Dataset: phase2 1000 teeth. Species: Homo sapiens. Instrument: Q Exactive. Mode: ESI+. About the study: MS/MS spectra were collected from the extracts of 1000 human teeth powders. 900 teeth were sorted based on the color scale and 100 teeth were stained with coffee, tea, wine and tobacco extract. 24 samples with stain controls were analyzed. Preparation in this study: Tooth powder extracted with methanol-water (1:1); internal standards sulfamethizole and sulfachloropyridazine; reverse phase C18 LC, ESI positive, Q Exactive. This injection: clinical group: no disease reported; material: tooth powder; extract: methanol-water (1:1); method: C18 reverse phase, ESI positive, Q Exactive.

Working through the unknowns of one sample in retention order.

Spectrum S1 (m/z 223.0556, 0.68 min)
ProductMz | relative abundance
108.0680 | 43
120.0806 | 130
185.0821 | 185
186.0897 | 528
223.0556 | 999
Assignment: Likely formula C10H9ClN4 ([M+H]+, ion C10H10ClN4+). What was isolated is the M+2 isotope of that ion. (p = 0.71)

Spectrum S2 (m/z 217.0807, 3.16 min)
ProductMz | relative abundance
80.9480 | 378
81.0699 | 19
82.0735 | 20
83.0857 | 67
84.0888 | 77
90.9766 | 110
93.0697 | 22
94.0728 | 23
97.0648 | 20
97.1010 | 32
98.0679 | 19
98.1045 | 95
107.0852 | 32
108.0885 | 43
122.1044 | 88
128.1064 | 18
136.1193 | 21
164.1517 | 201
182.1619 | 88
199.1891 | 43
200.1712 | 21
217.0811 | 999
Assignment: No confident formula. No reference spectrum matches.

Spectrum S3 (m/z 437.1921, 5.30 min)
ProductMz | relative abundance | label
83.9719 | 28 | 
95.0491 | 128 | C6H7O+
119.0853 | 248 | C9H11+
120.0888 | 64 | 
133.0648 | 207 | C9H9O+
143.0402 | 33 | 
192.1147 | 44 | C12H16O2+•
287.1263 | 52 | 
419.1839 | 56 | C24H28NaO5+ (H2O lost)
437.1931 | 999 | C24H30NaO6+ precursor
Assignment: Best ion formula, uncertain: C24H30NaO6+. A better scan would help confirm this. (p = 0.71)

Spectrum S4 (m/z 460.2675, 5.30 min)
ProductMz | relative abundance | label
85.1009 | 66 | C6H13+
89.0596 | 379 | 
119.0854 | 999 | C9H11+
133.0646 | 60 | C9H9O+
133.0859 | 145 | 
135.0804 | 185 | C9H11O+
187.1119 | 45 | C13H15O+
195.1228 | 148 | C8H19O5+
363.3097 | 493 | 
Assignment: Best ion formula, uncertain: C26H38NO6+. A better scan would help confirm this. (p = 0.79)
